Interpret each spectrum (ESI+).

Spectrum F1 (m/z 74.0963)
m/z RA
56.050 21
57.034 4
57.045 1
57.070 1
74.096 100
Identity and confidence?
Tentative composition C4H12N+. RT = 331 s

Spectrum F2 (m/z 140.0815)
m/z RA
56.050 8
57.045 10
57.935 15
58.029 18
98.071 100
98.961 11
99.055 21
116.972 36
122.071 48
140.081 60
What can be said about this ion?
Likely formula C6H9N3O ([M+H]+, ion C6H10N3O+). Estimated probability 0.85. RT = 332 s.
Fragment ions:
  m/z 56.050 C3H6N+ loss of C3H4N2O
  m/z 57.045 C2H5N2+ loss of C4H5NO
  m/z 58.029 C2H4NO+ loss of C4H6N2
  m/z 98.071 C4H8N3+ loss of C2H2O
  m/z 99.055 C4H7N2O+ loss of C2H3N
  m/z 122.071 C6H8N3+ loss of H2O
  m/z 140.081 precursor

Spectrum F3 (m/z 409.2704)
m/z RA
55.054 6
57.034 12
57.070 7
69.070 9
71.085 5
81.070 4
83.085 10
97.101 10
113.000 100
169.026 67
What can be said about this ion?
Likely formula C20H41O6P ([M+H]+, ion C20H42O6P+). Estimated probability 0.90. RT = 328 s.
Fragment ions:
  m/z 55.054 C4H7+
  m/z 57.034 C3H5O+
  m/z 57.070 C4H9+
  m/z 69.070 C5H9+
  m/z 71.085 C5H11+
  m/z 81.070 C6H9+
  m/z 83.085 C6H11+
  m/z 97.101 C7H13+
  m/z 113.000 CH6O4P+
  m/z 169.026 C4H10O5P+
Chance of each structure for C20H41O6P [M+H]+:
  CCCCCCCCCCCCCCCC1OCC(COP(=O)(O)OC)O1 (in silico): 19%
  other: 81%

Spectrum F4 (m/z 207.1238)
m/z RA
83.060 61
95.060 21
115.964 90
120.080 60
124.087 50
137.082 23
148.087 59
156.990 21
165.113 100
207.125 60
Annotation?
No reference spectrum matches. No formula scored well. Neutral losses: C2H2O to 165.113. Small ions: 165.113 C8H13N4+, 148.087 C8H10N3+, 137.082 C6H9N4+, 124.087 C6H10N3+, 120.080 C8H10N+, 95.060 C5H7N2+, 83.060 C4H7N2+. Possible markers: 120.080 (phenylalanine immonium). RT = 329 s

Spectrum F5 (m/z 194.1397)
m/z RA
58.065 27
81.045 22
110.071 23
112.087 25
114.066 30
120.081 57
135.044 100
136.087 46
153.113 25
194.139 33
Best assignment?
Tentative composition C9H16N5+. Estimated probability 0.71. RT = 329 s.
Fragment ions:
  m/z 58.065 C3H8N+
  m/z 81.045 C4H5N2+
  m/z 110.071 C5H8N3+ loss of C4H8N2
  m/z 112.087 C5H10N3+ loss of C4H6N2
  m/z 136.087 C7H10N3+ loss of C2H6N2
  m/z 153.113 C7H13N4+ loss of C2H3N
  m/z 194.139 precursor

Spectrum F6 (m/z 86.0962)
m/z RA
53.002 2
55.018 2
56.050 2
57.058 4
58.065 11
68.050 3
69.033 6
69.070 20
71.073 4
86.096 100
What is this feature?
Likely formula C5H11N ([M+H]+, ion C5H12N+). Estimated probability 0.78. RT = 332 s.
Fragment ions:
  m/z 56.050 C3H6N+ loss of C2H6
  m/z 58.065 C3H8N+ loss of C2H4
  m/z 69.070 C5H9+ loss of NH3
  m/z 86.096 precursor
Chance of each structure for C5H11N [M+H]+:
  pentan-3-imine, CCC(=N)CC: 6%
  pentan-2-imine, CCCC(C)=N: 4%
  other: 90%

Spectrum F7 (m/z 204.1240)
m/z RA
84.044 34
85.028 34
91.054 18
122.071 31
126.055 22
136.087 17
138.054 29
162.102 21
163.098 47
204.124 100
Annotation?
Tentative composition C10H14N5+. Estimated probability 0.80. RT = 333 s.
Fragment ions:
  m/z 91.054 C7H7+
  m/z 122.071 C6H8N3+ loss of C4H6N2
  m/z 136.087 C7H10N3+ loss of C3H4N2
  m/z 162.102 C9H12N3+ loss of CH2N2
  m/z 163.098 C8H11N4+ loss of C2H3N
  m/z 204.124 precursor

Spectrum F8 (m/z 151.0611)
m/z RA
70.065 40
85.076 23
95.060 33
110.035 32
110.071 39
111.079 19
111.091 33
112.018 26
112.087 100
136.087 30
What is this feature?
Tentative composition C6H7N4O+. A better scan would help confirm this. Much of the strong signal is not assigned to this ion. RT = 332 s

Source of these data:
Sample origin: Mus musculus
MS platform: Q Exactive
Run details: method: C8 reverse phase, positive mode, Q Exactive ddMS2; time: 12 days post infection; material: small intestine tissue; health: healthy; treatment: uninfected control; setting: duodenum; distance from anus: 50 cm
Study: Mice GIMap Small-Intestine Positive
Accession: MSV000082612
